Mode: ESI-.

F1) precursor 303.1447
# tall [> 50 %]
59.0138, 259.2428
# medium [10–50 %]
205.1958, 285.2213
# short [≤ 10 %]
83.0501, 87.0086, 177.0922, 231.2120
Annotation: Ion formula probably C14H23O7-. A better scan would help confirm this. The spectrum may be mixed. It comes off at 244 s. CE 30.

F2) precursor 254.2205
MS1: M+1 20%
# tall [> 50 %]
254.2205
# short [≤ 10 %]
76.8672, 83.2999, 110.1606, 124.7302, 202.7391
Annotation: Composition C16H29O2-; not identified further. The selected precursor is its M+1 isotope peak. It comes off at 245 s. CE 30.

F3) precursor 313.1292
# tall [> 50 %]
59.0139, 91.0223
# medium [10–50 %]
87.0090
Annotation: Ion formula probably C15H21O7-. Another ion of the same compound would help confirm this. The spectrum may be mixed. It comes off at 247 s. CE 30.

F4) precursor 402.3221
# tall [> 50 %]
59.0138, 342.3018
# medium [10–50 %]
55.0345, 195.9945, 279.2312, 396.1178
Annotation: Precursor loses C2H4O2 to 342.3018. Ion formula probably C22H44NO5-. The spectrum may be mixed. It comes off at 247 s. CE 30.

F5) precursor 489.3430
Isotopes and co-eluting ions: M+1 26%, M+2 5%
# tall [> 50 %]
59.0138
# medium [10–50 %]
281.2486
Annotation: Ion formula probably C26H49O8-. A better scan would help confirm this. It comes off at 245 s. CE 30.

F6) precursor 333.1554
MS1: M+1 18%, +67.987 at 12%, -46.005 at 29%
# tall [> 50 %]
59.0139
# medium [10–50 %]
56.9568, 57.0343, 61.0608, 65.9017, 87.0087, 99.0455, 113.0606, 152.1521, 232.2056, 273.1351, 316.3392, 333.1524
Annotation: Precursor loses C2H4O2 to 273.1351. Ion formula probably C15H25O8-. It comes off at 244 s. CE 30.

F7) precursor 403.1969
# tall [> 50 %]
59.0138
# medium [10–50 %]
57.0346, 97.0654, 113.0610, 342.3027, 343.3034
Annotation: Ion formula probably C19H31O9-. A better scan would help confirm this. The spectrum may be mixed. It comes off at 244 s. CE 30.

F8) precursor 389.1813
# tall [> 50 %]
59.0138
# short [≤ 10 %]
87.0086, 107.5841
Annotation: Composition C18H29O9-; not identified further. The spectrum may be mixed. It comes off at 247 s. CE 30.

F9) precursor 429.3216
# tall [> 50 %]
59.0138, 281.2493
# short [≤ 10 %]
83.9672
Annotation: Ion formula probably C24H45O6-. A better scan would help confirm this. The spectrum may be mixed. It comes off at 247 s. CE 30.

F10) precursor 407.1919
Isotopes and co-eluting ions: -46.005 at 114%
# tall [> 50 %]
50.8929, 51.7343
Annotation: Ion formula probably C18H31O10-. A better scan would help confirm this. Some main peaks are unassigned, so the spectrum may be mixed. It comes off at 243 s. CE 30.

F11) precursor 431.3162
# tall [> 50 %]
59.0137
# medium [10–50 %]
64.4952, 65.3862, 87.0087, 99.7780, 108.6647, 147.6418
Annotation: Composition C27H43O4-; not identified further. A better scan would help confirm this. The spectrum may be mixed. It comes off at 246 s. CE 30.

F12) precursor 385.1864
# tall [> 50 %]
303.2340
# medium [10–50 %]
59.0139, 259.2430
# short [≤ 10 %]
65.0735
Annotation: Composition C19H29O8-; not identified further. Another ion of the same compound would help confirm this. Some main peaks are unassigned, so the spectrum may be mixed. The spectrum may be mixed. It comes off at 243 s. CE 30.

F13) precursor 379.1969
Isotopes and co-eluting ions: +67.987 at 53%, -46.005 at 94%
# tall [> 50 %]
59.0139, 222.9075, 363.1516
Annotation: Ion formula probably C17H31O9-. Another ion of the same compound would help confirm this. It comes off at 246 s. CE 30.

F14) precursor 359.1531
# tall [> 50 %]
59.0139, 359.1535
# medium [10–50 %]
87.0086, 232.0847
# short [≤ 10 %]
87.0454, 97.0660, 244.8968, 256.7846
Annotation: Tentative formulas, best first: C17H27O6S- (score 0.34, explains 64%); C18H20FN4O3- (score 0.09, explains 77%). The spectrum may be mixed. It comes off at 244 s. CE 30.

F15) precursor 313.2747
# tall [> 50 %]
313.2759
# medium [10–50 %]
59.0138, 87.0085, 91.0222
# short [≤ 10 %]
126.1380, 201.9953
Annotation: Ion formula probably C19H37O3-. A better scan would help confirm this. The spectrum may be mixed. It comes off at 245 s. CE 30.

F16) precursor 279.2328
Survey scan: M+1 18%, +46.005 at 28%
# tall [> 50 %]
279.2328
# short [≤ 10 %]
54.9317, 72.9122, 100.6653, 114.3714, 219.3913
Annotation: Ion formula probably C18H31O2-. A better scan would help confirm this. It comes off at 244 s. CE 30.

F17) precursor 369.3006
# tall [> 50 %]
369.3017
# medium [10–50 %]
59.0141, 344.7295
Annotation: Ion C22H41O4-, likely [M-H]- of C22H42O4; structure open. A better scan would help confirm this. The spectrum may be mixed. It comes off at 247 s. CE 30.

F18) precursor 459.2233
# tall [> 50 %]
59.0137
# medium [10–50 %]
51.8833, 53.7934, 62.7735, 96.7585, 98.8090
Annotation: Ion formula probably C22H35O10-. Another ion of the same compound would help confirm this. Some main peaks are unassigned, so the spectrum may be mixed. The spectrum may be mixed. It comes off at 243 s. CE 30.

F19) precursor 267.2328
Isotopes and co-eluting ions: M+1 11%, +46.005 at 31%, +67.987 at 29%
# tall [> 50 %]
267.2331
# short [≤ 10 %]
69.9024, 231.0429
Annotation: Composition C17H31O2-; not identified further. A better scan would help confirm this. It comes off at 243 s. CE 30.

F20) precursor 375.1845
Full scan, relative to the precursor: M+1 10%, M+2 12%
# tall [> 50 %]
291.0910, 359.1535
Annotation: Ion formula probably C18H29O8-. The selected precursor is its M+2 isotope peak. It comes off at 246 s. CE 30.

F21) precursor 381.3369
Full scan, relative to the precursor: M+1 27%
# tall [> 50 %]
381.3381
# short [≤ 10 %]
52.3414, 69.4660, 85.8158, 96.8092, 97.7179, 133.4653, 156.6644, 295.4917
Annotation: Composition C24H45O3-; not identified further. A better scan would help confirm this. It comes off at 246 s. CE 30.

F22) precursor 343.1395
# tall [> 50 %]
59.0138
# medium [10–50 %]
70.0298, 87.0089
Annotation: Composition C16H23O8-; not identified further. A better scan would help confirm this. The spectrum may be mixed. It comes off at 244 s. CE 30.

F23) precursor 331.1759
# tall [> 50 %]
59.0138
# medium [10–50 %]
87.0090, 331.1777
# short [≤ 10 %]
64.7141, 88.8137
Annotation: Ion formula probably C16H27O7-. A better scan would help confirm this. The spectrum may be mixed. It comes off at 246 s. CE 30.

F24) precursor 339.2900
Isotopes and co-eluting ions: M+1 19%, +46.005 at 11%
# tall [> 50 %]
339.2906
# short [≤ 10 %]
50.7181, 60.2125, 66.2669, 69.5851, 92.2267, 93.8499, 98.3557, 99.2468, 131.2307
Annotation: Ion formula probably C21H39O3-. A better scan would help confirm this. It comes off at 247 s. CE 30.

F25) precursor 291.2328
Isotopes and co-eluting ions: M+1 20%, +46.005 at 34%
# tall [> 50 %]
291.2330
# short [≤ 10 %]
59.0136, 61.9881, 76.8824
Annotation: Composition C19H31O2-; not identified further. A better scan would help confirm this. It comes off at 243 s. CE 30.

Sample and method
Sample origin: Caenorhabditis elegans
Mass spectrometer: Thermo Orbitrap ID-X Tribrid
Sample: genotype: wild type; method: negative mode lipidomics, C18; time: day 1 adult; material: whole worms (day 1 adults); medium: NGM plates with OP50, 51 mM NaCl; chromatography: Reversed phase; Thermo Accucore Vanquish C18+ UHPLC (100 x 2.1mm, 1.5um)
Title: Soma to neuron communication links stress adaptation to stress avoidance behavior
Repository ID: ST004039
